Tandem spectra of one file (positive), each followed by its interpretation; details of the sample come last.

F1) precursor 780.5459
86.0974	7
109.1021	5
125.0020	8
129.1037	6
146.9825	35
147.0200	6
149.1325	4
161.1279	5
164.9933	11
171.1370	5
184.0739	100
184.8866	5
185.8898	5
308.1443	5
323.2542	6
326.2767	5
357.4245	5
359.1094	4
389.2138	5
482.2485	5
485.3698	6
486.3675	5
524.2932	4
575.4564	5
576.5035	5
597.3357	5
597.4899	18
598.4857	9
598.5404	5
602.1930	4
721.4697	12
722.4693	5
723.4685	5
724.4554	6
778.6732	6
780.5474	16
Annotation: Best ion formula, uncertain: C44H79NO8P+. Observed at 4.6 min.
Assigned peaks: m/z 86.0974 C5H12N+ | m/z 109.1021 C8H13+ | m/z 147.0200 C5H8O3P+ | m/z 149.1325 C11H17+ | m/z 171.1370 C10H19O2+ | m/z 184.0739 C5H15NO4P+ | m/z 389.2138 C26H29O3+ | m/z 486.3675 C27H53NO4P+ | m/z 780.5474 C44H79NO8P+ (precursor)

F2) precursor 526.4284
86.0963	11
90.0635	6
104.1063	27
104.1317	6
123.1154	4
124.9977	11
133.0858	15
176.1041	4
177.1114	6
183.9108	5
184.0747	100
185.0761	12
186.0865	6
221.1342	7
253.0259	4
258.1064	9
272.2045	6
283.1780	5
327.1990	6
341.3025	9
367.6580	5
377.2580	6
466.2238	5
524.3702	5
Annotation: Small ions: 104.1063 C5H14NO+, 86.0963 C5H12N+. Observed at 4.9 min.

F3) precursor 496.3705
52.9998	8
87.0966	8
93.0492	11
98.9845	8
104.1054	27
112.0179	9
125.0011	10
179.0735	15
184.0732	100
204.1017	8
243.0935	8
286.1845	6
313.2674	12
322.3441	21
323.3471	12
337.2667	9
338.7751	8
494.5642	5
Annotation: A weak lead: LPC O-17:0, C25H54NO6P, [M+H]+. A better scan would help confirm this. Observed at 5.1 min.
Assigned peaks: m/z 98.9845 H4O4P+ | m/z 125.0011 C2H6O4P+ | m/z 184.0732 C5H15NO4P+

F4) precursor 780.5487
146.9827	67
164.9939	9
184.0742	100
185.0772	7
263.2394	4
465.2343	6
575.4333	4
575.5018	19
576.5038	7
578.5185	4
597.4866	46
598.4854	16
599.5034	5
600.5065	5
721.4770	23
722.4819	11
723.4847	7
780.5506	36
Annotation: Best ion formula, uncertain: C42H80NNaO8P+. Observed at 5.2 min.
Assigned peaks: m/z 146.9827 C2H5NaO4P+ | m/z 263.2394 C18H31O+ | m/z 578.5185 C36H68NO4+ | m/z 600.5065 C33H72NNaO4P+ | m/z 721.4770 C39H71NaO8P+ | m/z 780.5506 C42H80NNaO8P+ (precursor)

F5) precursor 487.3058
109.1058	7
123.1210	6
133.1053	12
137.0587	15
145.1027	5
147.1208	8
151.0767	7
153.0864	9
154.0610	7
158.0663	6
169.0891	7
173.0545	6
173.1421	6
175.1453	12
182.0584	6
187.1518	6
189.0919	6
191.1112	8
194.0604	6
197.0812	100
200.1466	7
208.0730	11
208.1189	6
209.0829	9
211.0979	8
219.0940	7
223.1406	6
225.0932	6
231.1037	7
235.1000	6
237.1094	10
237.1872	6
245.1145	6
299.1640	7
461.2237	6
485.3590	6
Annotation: The ion is C29H43O6+. A better scan would help confirm this. Observed at 5.4 min.
Assigned peaks: m/z 137.0587 C8H9O2+ | m/z 145.1027 C11H13+ | m/z 151.0767 C9H11O2+ | m/z 189.0919 C12H13O2+ | m/z 197.0812 C10H13O4+ | m/z 209.0829 C11H13O4+ | m/z 211.0979 C11H15O4+ | m/z 225.0932 C15H13O2+ | m/z 231.1037 C14H15O3+ | m/z 237.1872 C15H25O2+ | m/z 299.1640 C19H23O3+

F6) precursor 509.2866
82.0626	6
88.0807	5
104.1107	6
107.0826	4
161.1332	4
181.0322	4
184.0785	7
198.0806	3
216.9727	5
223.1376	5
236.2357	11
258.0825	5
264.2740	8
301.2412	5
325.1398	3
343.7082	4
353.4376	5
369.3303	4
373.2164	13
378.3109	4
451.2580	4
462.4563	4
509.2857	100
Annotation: Best ion formula, uncertain: C29H42NaO6+. A better scan would help confirm this. Observed at 5.5 min.

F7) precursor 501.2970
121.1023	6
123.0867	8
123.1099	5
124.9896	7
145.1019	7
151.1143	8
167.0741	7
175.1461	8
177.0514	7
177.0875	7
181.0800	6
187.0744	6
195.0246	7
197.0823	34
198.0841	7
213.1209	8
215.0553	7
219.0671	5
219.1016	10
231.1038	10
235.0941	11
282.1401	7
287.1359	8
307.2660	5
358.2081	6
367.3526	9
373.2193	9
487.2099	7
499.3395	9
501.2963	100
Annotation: Best ion formula, uncertain: C31H42NaO4+. Another ion of the same compound would help confirm this. Observed at 5.5 min.
Assigned peaks: m/z 121.1023 C9H13+ | m/z 145.1019 C11H13+ | m/z 177.0514 C8H10NaO3+ | m/z 177.0875 C9H14NaO2+ | m/z 197.0823 C10H13O4+ | m/z 219.0671 C12H11O4+ | m/z 231.1038 C14H15O3+ | m/z 235.0941 C11H16NaO4+ | m/z 307.2660 C20H35O2+ | m/z 373.2193 C26H29O2+ | m/z 501.2963 C31H42NaO4+ (precursor)

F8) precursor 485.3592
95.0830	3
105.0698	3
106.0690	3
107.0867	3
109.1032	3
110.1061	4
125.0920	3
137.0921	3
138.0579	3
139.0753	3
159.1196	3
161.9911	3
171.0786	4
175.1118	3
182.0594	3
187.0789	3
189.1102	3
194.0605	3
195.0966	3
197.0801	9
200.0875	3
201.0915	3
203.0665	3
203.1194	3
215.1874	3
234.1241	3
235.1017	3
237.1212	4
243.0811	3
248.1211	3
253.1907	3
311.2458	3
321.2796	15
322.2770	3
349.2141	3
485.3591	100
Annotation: Best ion formula, uncertain: C29H50NaO4+. Another ion of the same compound would help confirm this. Observed at 5.5 min.

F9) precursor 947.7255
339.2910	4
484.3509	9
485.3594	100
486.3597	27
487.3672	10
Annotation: Best ion formula, uncertain: C58H100NaO8+. Another ion of the same compound would help confirm this. Observed at 5.6 min.
Assigned peaks: m/z 339.2910 C21H39O3+ | m/z 487.3672 C27H51O7+

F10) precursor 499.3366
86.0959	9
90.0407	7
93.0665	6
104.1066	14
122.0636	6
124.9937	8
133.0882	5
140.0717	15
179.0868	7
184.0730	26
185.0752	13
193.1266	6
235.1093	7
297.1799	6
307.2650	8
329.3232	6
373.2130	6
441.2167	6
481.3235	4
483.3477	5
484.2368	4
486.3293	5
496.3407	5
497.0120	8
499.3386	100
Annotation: Small ions: 104.1066 C5H14NO+, 86.0959 C5H12N+. Observed at 5.6 min.

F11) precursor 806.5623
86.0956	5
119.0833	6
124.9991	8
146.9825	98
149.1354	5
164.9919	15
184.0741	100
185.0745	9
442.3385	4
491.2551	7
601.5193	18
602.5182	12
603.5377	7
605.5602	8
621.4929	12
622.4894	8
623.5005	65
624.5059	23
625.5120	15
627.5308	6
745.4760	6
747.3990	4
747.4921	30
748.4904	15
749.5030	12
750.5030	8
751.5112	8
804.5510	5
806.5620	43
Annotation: Best ion formula, uncertain: C44H82NNaO8P+. Class: Glycerophospholipids. Observed at 5.7 min.
Assigned peaks: m/z 86.0956 C5H12N+ | m/z 146.9825 C2H5NaO4P+ | m/z 164.9919 C2H7NaO5P+ | m/z 491.2551 C25H41NaO6P+ | m/z 621.4929 C41H65O4+ | m/z 747.4921 C41H73NaO8P+ | m/z 748.4904 C40H72NNaO8P+ | m/z 750.5030 C40H74NNaO8P+ | m/z 806.5620 C44H82NNaO8P+ (precursor)

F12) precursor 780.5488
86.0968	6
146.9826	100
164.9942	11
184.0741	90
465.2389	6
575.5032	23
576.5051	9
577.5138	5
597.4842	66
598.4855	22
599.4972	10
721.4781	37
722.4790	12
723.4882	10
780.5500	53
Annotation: A weak lead: PC 34:2, C42H80NO8P, [M+Na]+. Observed at 5.7 min.
Assigned peaks: m/z 86.0968 C5H12N+ | m/z 146.9826 C2H5NaO4P+ | m/z 465.2389 C23H39NaO6P+ | m/z 721.4781 C39H71NaO8P+ | m/z 780.5500 C42H80NNaO8P+ (precursor)

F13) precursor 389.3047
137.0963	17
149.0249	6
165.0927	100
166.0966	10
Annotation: Best ion formula, uncertain: C25H41O3+. Observed at 5.7 min.
Possible structures for C25H40O3 [M+H]+ (probability): CC(=O)C(C)CCCC(C)CCCC1(C)CCc2c(C)c(O)c(C)c(C)c2O1: 0.21 | CCCCCCCCCCC1(C)CCc2c(C)c(OC(C)=O)c(C)c(C)c2O1: 0.08 | CCC(C)(CCC1(C)CCc2c(C)c(OC(C)=O)c(C)c(C)c2O1)CC(C)C: 0.05 | not listed: 0.66
Assigned peaks: m/z 137.0963 C9H13O+ | m/z 149.0249 C8H5O3+ | m/z 165.0927 C10H13O2+

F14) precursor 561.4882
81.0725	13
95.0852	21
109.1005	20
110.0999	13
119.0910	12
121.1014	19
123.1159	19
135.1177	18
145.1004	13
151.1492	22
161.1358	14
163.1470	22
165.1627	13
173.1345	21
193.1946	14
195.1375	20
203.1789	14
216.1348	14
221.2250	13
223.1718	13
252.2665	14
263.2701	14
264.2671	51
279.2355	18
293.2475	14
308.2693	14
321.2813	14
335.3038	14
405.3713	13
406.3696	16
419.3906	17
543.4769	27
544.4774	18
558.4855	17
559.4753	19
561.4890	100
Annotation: Best ion formula, uncertain: C36H65O4+. A better scan would help confirm this. Observed at 5.8 min.
Assigned peaks: m/z 95.0852 C7H11+ | m/z 109.1005 C8H13+ | m/z 121.1014 C9H13+ | m/z 123.1159 C9H15+ | m/z 135.1177 C10H15+ | m/z 145.1004 C11H13+ | m/z 151.1492 C11H19+ | m/z 163.1470 C12H19+ | m/z 165.1627 C12H21+ | m/z 193.1946 C14H25+ | m/z 195.1375 C12H19O2+ | m/z 203.1789 C15H23+ | m/z 221.2250 C16H29+ | m/z 223.1718 C14H23O2+ | m/z 293.2475 C19H33O2+ | m/z 321.2813 C21H37O2+ | m/z 405.3713 C27H49O2+ | m/z 419.3906 C28H51O2+ | m/z 543.4769 C36H63O3+ | m/z 561.4890 C36H65O4+ (precursor)

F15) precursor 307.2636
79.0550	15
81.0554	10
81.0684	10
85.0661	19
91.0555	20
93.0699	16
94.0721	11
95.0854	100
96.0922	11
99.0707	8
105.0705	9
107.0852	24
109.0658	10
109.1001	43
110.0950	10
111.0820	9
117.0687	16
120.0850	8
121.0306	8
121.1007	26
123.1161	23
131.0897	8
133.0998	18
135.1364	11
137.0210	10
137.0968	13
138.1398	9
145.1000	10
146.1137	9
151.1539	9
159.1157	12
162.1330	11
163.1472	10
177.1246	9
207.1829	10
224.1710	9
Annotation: The ion is C20H35O2+. Observed at 5.9 min.
Assigned peaks: m/z 79.0550 C6H7+ | m/z 85.0661 C5H9O+ | m/z 91.0555 C7H7+ | m/z 93.0699 C7H9+ | m/z 95.0854 C7H11+ | m/z 105.0705 C8H9+ | m/z 107.0852 C8H11+ | m/z 109.0658 C7H9O+ | m/z 109.1001 C8H13+ | m/z 111.0820 C7H11O+ | m/z 117.0687 C9H9+ | m/z 121.1007 C9H13+ | m/z 123.1161 C9H15+ | m/z 137.0968 C9H13O+ | m/z 145.1000 C11H13+ | m/z 159.1157 C12H15+ | m/z 163.1472 C12H19+

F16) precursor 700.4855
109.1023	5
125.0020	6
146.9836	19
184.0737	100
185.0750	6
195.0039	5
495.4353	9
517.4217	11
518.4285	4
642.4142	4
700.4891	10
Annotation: The ion is C36H72NNaO8P+. Class: Glycerophospholipids. A better scan would help confirm this. Observed at 6.0 min.
Assigned peaks: m/z 109.1023 C8H13+ | m/z 146.9836 C4H4O4P+ | m/z 642.4142 C32H62NNaO8P+ | m/z 700.4891 C36H72NNaO8P+ (precursor)

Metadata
Species: Mus musculus
MS platform: impact
Material: feces
Genotype: ApoE knockout
Project: ApoE-Knockout Mice Hypoxia Antibiotics
Tags: Fecal, Mouse, Hypoxia
